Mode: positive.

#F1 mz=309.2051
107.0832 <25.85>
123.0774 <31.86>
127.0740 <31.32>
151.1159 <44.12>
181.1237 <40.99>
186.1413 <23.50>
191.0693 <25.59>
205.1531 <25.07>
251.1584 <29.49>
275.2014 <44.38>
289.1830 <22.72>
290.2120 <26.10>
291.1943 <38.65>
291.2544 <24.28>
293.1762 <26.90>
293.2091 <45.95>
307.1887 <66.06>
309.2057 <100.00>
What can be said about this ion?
Best ion formula, uncertain: C18H29O4+. tR 4.3 min.

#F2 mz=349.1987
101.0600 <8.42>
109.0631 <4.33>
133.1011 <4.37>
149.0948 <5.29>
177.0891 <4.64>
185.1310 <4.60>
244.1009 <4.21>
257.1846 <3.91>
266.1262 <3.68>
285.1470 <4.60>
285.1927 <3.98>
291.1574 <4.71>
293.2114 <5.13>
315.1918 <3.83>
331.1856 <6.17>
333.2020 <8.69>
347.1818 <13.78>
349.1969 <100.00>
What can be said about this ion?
Best ion formula, uncertain: C18H30NaO5+. This ion alone may not settle the call. tR 4.3 min.

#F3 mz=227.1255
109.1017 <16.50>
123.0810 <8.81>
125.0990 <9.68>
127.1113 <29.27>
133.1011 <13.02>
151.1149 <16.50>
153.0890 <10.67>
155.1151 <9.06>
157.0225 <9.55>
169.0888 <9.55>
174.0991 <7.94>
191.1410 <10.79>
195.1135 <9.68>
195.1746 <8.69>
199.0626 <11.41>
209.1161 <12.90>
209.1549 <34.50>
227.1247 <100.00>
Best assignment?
Unassigned. tR 4.3 min.

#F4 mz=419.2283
97.1000 <11.61> (C7H13+)
125.0953 <26.39> (C8H13O+)
157.0859 <23.56> (C8H13O3+)
171.1008 <14.66> (C9H15O3+)
213.1117 <53.37> (C11H17O4+)
214.1194 <11.00>
227.1274 <48.46> (C12H19O4+)
228.1302 <16.04>
231.1226 <74.22> (C11H19O5+)
232.1255 <19.69>
245.1389 <60.45> (C12H21O5+)
286.1305 <21.90>
383.2065 <22.23> (C20H31O7+ (2 H2O lost))
384.2077 <10.12>
401.2181 <100.00> (C20H33O8+ (H2O lost))
402.2206 <32.30>
403.2284 <8.69>
417.2293 <12.61>
Which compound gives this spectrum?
Best ion formula, uncertain: C20H35O9+. tR 4.4 min.

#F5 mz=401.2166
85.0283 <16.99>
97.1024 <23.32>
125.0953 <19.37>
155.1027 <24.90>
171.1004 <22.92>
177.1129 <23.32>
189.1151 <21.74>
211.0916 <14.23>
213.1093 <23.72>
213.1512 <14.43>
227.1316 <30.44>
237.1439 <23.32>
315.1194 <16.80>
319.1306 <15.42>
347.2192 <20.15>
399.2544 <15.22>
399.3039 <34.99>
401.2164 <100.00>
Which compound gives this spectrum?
Best ion formula, uncertain: C20H33O8+. This ion alone may not settle the call. Much of the strong signal is not assigned to this ion. tR 4.4 min.

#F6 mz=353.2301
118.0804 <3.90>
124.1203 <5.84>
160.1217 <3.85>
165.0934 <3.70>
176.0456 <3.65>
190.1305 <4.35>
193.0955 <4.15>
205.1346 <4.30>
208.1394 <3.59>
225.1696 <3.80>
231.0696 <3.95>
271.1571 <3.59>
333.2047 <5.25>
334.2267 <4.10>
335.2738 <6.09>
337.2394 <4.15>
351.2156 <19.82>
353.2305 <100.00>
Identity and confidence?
Best ion formula, uncertain: C20H33O5+. The call may need more than this one scan. tR 4.5 min.

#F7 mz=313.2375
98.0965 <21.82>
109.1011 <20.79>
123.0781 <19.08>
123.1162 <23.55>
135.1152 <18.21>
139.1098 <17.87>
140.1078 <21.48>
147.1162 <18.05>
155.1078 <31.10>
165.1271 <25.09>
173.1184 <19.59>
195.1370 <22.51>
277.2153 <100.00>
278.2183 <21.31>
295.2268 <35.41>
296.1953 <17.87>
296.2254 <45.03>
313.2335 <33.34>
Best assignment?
Likely formula C18H32O4 ([M+H]+, ion C18H33O4+). tR 4.5 min.

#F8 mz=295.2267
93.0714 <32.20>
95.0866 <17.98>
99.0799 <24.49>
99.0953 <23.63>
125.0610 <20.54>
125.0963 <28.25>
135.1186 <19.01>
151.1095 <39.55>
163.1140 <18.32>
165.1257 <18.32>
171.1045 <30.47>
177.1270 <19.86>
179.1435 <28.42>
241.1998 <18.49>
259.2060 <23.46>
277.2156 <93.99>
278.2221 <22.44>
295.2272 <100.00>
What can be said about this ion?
The ion is C18H31O3+. tR 4.5 min.

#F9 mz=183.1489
85.0667 <3.88>
95.0449 <4.43>
123.0442 <2.90>
132.0549 <3.12>
138.1266 <3.23>
139.1053 <3.72>
141.0809 <4.82>
141.9577 <3.17>
155.1075 <3.50>
156.0870 <3.07>
156.1382 <95.07> (C9H18NO+ (HCN lost))
157.1405 <11.22>
165.0916 <3.39>
167.1039 <4.38>
170.0594 <3.83>
180.0830 <4.21>
181.0554 <3.01>
183.1487 <100.00> (C10H19N2O+ (precursor))
Identity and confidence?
Likely formula C10H18N2O ([M+H]+, ion C10H19N2O+). This scan alone may not settle the call. (p = 0.72). tR 4.5 min.

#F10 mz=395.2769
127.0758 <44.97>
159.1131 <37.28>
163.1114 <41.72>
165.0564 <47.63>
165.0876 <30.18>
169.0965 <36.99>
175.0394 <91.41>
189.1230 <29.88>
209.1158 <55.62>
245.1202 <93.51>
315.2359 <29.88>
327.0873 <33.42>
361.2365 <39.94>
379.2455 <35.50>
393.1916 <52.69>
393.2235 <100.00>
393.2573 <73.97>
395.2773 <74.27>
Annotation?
Best ion formula, uncertain: C23H39O5+. This scan alone may not settle the call. Much of the strong signal is not assigned to this ion. tR 4.5 min.

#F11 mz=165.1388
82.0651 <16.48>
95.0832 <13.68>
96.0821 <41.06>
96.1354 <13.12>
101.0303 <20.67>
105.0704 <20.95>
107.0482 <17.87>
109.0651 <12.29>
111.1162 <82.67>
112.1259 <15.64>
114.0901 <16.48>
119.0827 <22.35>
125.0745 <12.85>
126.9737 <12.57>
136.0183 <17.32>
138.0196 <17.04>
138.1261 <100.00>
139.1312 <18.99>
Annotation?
Likely formula C10H16N2 ([M+H]+, ion C10H17N2+). Much of the strong signal is not assigned to this ion. tR 4.6 min.

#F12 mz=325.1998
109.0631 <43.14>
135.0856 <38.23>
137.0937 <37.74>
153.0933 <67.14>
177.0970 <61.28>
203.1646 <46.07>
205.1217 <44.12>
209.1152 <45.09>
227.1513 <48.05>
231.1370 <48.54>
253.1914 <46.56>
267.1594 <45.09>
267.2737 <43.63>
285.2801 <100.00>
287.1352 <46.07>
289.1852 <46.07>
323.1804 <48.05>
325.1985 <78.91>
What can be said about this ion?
Best ion formula, uncertain: C18H29O5+. This scan alone may not settle the call. Much of the strong signal is not assigned to this ion. tR 4.6 min.

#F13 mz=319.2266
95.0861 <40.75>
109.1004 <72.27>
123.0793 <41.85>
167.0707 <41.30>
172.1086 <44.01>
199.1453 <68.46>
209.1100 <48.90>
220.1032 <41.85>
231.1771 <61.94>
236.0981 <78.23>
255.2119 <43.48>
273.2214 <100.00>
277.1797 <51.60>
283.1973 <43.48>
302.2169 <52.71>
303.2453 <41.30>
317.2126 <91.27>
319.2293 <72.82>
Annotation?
Likely formula C20H30O3 ([M+H]+, ion C20H31O3+). Much of the strong signal is not assigned to this ion. tR 4.6 min.

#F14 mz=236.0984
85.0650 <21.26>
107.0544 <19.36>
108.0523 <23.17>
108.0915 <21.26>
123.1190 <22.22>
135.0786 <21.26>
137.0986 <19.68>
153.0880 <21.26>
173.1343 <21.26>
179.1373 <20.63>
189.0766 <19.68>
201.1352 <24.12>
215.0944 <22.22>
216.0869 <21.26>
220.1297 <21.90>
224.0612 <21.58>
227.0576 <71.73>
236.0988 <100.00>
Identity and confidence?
Unknown. tR 4.7 min.

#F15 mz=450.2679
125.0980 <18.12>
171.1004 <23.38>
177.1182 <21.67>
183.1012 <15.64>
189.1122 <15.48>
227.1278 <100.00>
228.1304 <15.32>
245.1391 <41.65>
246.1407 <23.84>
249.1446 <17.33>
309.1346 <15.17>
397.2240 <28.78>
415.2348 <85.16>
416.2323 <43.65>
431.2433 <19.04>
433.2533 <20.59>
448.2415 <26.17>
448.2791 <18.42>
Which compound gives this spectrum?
Best ion formula, uncertain: C21H40NO9+. This scan alone may not settle the call. tR 4.7 min.

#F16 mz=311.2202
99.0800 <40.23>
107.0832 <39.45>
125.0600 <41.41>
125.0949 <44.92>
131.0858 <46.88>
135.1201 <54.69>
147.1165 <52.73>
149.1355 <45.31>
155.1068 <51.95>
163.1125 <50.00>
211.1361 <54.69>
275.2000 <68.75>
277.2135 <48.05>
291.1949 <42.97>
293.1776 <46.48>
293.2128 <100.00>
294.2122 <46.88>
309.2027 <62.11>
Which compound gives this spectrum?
Best ion formula, uncertain: C18H31O4+. tR 4.7 min.

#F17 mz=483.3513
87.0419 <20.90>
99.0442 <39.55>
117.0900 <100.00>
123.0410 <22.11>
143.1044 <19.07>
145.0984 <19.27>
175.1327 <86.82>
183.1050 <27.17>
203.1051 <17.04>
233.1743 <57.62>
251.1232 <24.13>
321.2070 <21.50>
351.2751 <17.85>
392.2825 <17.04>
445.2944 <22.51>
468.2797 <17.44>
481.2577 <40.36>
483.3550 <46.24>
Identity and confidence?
Likely PPG (8), CC(O)COC(C)COC(C)COC(C)COC(C)COC(C)COC(C)COC(C)CO (C24H50O9, [M+H]+). Much of the strong signal is not assigned to this ion. tR 4.7 min.

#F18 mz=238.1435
93.0707 <3.31> (C7H9+)
107.0831 <2.93>
136.1089 <5.38>
137.0947 <3.92>
144.0872 <2.80>
147.0783 <2.71>
153.0741 <2.80>
153.1454 <2.67>
155.0655 <2.63>
169.0629 <2.58>
175.1472 <5.17>
178.1226 <61.77> (C11H16NO+ (C2H4O2 lost))
179.1243 <10.38>
191.0801 <2.63>
221.1159 <4.26> (C13H17O3+ (NH3 lost))
223.0654 <2.97>
227.1067 <2.76>
238.1433 <100.00> (C13H20NO3+ (precursor))
Which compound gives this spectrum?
Likely formula C13H19NO3 ([M+H]+, ion C13H20NO3+). (p = 0.78). tR 4.7 min.

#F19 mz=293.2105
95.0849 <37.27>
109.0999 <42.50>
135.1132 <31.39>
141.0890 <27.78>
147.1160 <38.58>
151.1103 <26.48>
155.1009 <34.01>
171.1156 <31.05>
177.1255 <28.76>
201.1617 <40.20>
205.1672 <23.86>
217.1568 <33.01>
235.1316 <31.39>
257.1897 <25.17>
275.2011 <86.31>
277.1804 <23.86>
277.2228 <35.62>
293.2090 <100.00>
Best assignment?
The ion is C18H29O3+. This ion alone may not settle the call. tR 4.7 min.

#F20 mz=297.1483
107.0491 <100.00> (C7H7O+)
108.0526 <17.52>
109.1018 <7.59> (C8H13+)
114.0977 <5.37>
133.0654 <10.94> (C9H9O+)
134.0661 <7.12>
135.1179 <9.93> (C10H15+)
151.1152 <5.37>
163.1492 <5.64>
175.1447 <7.79>
177.1276 <5.57> (C12H17O+)
183.1501 <6.85>
210.1203 <10.60>
211.1301 <6.24>
245.1923 <7.05>
261.1851 <10.87>
277.1826 <9.93>
281.2104 <6.78>
Annotation?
Likely formula C19H20O3 ([M+H]+, ion C19H21O3+). (p = 0.82). tR 4.7 min.
Ranked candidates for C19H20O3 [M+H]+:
- 0.15 Platyphyllenone, O=C(C=CCCc1ccc(O)cc1)CCc1ccc(O)cc1
- 0.85 not listed

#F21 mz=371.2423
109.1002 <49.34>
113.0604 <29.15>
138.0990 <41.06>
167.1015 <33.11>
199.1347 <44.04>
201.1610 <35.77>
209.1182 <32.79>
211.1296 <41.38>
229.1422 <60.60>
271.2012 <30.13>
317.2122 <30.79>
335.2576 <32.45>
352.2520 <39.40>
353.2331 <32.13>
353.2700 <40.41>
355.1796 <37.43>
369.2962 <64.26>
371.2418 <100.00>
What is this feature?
Best ion formula, uncertain: C20H35O6+. Much of the strong signal is not assigned to this ion. tR 4.8 min.

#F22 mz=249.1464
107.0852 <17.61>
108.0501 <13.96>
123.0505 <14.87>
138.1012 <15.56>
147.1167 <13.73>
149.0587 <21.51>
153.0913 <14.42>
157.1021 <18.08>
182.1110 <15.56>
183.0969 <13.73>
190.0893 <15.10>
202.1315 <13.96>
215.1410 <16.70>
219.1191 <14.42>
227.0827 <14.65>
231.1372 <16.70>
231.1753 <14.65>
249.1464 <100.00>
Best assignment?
Best ion formula, uncertain: C13H22NaO3+. This ion alone may not settle the call. tR 4.8 min.

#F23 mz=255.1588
109.1002 <22.25> (C8H13+)
110.1036 <12.73>
121.1025 <8.42>
125.0997 <9.52>
135.0750 <8.86>
135.1210 <8.97>
151.1461 <13.18>
167.1419 <11.85> (C11H19O+ (C3H4O3 lost))
172.0973 <17.49>
195.1376 <100.00> (C12H19O2+ (C2H4O2 lost))
196.1407 <10.30>
199.0918 <12.73>
219.1339 <11.52>
237.1508 <16.39>
237.2245 <8.53>
239.1517 <9.97>
242.0988 <8.09>
255.1571 <78.52> (C14H23O4+ (precursor))
Best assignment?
Likely formula C14H22O4 ([M+H]+, ion C14H23O4+). (p = 0.77). tR 4.8 min.

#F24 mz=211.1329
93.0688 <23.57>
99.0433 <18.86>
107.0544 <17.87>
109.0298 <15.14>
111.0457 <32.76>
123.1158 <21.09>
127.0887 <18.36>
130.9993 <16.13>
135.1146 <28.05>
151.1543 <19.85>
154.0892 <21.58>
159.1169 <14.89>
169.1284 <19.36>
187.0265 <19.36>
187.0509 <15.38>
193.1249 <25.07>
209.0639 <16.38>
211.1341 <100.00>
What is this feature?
The ion is C12H19O3+. Much of the strong signal is not assigned to this ion. tR 4.8 min.

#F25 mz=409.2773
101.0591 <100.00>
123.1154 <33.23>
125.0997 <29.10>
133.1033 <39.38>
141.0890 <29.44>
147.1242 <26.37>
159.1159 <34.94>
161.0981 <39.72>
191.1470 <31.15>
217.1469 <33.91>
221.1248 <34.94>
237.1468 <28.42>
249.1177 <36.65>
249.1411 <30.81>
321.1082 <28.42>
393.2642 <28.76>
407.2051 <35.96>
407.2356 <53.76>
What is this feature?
Fragments with one fitting formula: 147.1242 C5H15N4O+. tR 4.8 min.

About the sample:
Organism: Homo sapiens
Mass spectrometer: maXis
This injection: material: house floor surface swab
Data set: Amazon urbanization skin and environmental samples
Accession: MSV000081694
